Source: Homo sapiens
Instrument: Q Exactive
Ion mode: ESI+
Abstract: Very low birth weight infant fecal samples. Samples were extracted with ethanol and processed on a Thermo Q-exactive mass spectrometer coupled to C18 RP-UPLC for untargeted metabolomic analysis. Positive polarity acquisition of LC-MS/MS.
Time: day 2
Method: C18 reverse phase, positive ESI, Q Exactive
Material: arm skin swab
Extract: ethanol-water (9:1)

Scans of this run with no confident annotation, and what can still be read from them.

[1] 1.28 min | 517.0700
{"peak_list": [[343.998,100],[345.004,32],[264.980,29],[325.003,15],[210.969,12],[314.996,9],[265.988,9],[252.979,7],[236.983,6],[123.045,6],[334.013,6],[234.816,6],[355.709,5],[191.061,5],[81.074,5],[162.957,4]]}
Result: Candidate ion formulas, none certain: C14H23N4O13P2+, score 0.12.

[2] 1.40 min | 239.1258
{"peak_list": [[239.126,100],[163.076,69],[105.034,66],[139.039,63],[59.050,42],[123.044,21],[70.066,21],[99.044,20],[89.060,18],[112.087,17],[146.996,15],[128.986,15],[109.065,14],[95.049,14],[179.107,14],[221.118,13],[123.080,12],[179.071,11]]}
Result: Low-mass fragments fit 89.060 C4H9O2+, 70.066 C4H8N+, 59.050 C3H7O+.

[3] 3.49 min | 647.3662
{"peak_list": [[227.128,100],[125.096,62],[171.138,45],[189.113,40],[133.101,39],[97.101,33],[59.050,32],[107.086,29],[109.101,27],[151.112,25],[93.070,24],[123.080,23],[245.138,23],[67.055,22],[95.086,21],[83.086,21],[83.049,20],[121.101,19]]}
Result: Best ion formula, uncertain: C32H55O13+. This ion alone may not settle the call.
Assigned peaks: 59.050 C3H7O+ | 67.055 C5H7+ | 83.049 C5H7O+ | 83.086 C6H11+ | 93.070 C7H9+ | 95.086 C7H11+ | 97.101 C7H13+ | 107.086 C8H11+ | 109.101 C8H13+ | 121.101 C9H13+ | 133.101 C10H13+ | 151.112 C10H15O+ | 171.138 C10H19O2+ | 189.113 C9H17O4+ | 227.128 C12H19O4+ | 245.138 C12H21O5+

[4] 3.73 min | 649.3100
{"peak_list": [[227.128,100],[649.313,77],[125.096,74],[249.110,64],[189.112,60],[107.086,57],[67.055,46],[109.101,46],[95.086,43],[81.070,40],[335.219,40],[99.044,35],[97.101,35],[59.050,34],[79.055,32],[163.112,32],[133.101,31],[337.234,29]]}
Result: Low-mass fragments fit 133.101 C10H13+, 109.101 C8H13+, 107.086 C8H11+, 97.101 C7H13+, 95.086 C7H11+, 81.070 C6H9+, 79.055 C6H7+, 67.055 C5H7+, 59.050 C3H7O+.

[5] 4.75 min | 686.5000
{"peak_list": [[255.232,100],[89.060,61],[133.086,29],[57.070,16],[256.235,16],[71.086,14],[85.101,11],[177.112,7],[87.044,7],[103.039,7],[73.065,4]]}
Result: Tentatively CCCCCCCCCCCCCC(=O)OCCOCCOCCOCCOCCOCCOCCOCCOCCOCCO or a related isomer (C34H68O12, [M+NH4]+).
Structure candidates for C34H68O12 [M+NH4]+, most likely first: 0.60 CCCCCCCCCCCCCC(=O)OCCOCCOCCOCCOCCOCCOCCOCCOCCOCCO | 0.40 other
Assigned peaks: 57.070 C4H9+ | 71.086 C5H11+ | 73.065 C4H9O+ | 85.101 C6H13+ | 87.044 C4H7O2+ | 89.060 C4H9O2+ | 103.039 C4H7O3+ | 133.086 C6H13O3+ | 177.112 C8H17O4+ | 255.232 C16H31O2+

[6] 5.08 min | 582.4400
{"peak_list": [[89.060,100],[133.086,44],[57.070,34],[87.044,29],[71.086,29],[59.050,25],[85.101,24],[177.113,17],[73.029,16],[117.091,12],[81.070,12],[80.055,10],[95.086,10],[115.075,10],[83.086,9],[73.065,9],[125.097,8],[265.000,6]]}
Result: Low-mass fragments fit 95.086 C7H11+, 89.060 C4H9O2+, 87.044 C4H7O2+, 85.101 C6H13+, 83.086 C6H11+, 81.070 C6H9+, 73.029 C3H5O2+, 71.086 C5H11+, 59.050 C3H7O+, 57.070 C4H9+. Candidate ion formulas, none certain: C33H60NO7+, score 0.19.

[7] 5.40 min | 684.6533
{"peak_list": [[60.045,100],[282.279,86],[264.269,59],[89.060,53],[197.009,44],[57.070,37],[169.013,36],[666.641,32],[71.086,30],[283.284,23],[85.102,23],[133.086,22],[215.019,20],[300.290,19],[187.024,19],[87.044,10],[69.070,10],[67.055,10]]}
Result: Ion C42H86NO5+, likely [M+H]+ of C42H85NO5; structure open.
Assigned peaks: 57.070 C4H9+ | 60.045 C2H6NO+ | 67.055 C5H7+ | 69.070 C5H9+ | 71.086 C5H11+ | 85.102 C6H13+ | 87.044 C4H7O2+ | 264.269 C18H34N+ | 282.279 C18H36NO+ | 300.290 C18H38NO2+ | 666.641 C42H84NO4+ (loss of H2O)

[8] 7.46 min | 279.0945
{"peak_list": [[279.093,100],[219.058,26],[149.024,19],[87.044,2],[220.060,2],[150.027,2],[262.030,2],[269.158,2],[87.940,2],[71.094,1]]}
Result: Composition C18H16OP+; not identified further. A better scan would help confirm this.
